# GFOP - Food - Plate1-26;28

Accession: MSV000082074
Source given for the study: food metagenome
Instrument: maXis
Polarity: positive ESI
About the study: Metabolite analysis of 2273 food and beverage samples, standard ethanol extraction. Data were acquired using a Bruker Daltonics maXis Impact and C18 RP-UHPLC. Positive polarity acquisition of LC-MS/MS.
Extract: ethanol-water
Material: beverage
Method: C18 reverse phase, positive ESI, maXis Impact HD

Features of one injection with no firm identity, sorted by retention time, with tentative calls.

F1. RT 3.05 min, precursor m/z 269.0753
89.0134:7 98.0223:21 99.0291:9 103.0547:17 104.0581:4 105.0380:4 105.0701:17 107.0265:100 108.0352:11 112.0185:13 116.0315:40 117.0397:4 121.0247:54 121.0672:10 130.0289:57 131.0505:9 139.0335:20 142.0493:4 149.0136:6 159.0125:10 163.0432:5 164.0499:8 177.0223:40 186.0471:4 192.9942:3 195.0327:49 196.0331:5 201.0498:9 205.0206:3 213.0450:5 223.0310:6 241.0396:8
Fragments with one fitting formula: 103.0547 C8H7+.

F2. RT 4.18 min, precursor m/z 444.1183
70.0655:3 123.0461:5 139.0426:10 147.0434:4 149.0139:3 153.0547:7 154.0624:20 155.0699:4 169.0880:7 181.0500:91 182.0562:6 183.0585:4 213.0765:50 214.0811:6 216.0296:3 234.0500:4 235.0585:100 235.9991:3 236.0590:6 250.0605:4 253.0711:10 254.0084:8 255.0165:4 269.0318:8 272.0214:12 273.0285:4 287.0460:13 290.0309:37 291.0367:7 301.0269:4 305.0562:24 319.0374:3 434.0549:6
Ranked ion formulas (unconfirmed): C17H23N3O9P+ (score 0.16, explains 97%).

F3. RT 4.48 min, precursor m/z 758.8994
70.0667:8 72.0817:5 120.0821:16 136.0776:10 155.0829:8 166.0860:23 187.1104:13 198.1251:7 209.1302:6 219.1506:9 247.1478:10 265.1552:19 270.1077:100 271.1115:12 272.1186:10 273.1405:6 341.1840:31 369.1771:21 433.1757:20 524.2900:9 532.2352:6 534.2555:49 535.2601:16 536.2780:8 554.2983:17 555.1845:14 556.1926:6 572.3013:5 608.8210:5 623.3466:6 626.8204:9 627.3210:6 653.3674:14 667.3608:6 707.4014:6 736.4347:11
Fragments with one fitting formula: 136.0776 C8H10NO+, 120.0821 C8H10N+, 72.0817 C4H10N+. Often a marker: 120.0821 (phenylalanine immonium); isomers are possible.

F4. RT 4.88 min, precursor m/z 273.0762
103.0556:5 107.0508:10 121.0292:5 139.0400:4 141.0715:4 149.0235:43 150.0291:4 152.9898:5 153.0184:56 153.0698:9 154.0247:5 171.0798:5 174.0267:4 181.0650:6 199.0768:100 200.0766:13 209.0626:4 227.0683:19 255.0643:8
Tentatively Pinobanksin, O=C1c2c(O)cc(O)cc2OC(c2ccccc2)C1O (C15H12O5, [M+H]+).
Ranked candidates for C15H12O5 [M+H]+: Pinobanksin, O=C1c2c(O)cc(O)cc2OC(c2ccccc2)C1O (64%); 4,6,7-trihydroxy-3-phenyl-3,4-dihydrochromen-2-one, O=C1Oc2cc(O)c(O)cc2C(O)C1c1ccccc1 (5%); other (31%)
Fragment ions: 103.0556: C8H7+ (loss of C7H6O5); 107.0508: C7H7O+ (loss of C8H6O4); 121.0292: C7H5O2+ (loss of C8H8O3); 141.0715: C11H9+ (loss of C4H4O5); 149.0235: C8H5O3+ (loss of C7H8O2); 153.0184: C7H5O4+ (loss of C8H8O); 153.0698: C12H9+ (loss of C3H4O5); 181.0650: C13H9O+ (loss of C2H4O4); 199.0768: C13H11O2+ (loss of C2H2O3)

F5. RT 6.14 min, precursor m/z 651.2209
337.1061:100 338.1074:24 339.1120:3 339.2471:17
Tentative composition C36H36NaO10+.
Fragment ions: 337.1061: C18H18NaO5+

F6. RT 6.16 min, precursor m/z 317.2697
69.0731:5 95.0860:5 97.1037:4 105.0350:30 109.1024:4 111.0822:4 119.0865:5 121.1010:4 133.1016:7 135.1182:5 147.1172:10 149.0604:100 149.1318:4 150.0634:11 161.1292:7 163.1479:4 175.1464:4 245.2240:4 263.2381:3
C18H37O4+; most likely C18H36O4 as [M+H]+. No structure assigned.

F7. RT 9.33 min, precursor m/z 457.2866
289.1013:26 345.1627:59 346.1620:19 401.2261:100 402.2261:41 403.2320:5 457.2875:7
Tentative composition C28H42O3P+.
Ranked candidates for C28H41O3P [M+H]+: CC(C)(C)c1cc(C(C)(C)C)c2op(O)oc3c(C(C)(C)C)cc(C(C)(C)C)cc3c2c1 (27%); other (73%)
Fragment ions: 289.1013: C16H18O3P+ (loss of C12H24); 345.1627: C20H26O3P+ (loss of C8H16); 401.2261: C24H34O3P+ (loss of C4H8); 457.2875: precursor

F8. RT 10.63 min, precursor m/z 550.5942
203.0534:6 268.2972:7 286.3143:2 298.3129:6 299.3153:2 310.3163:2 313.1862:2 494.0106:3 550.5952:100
Tentative composition C37H76NO+.
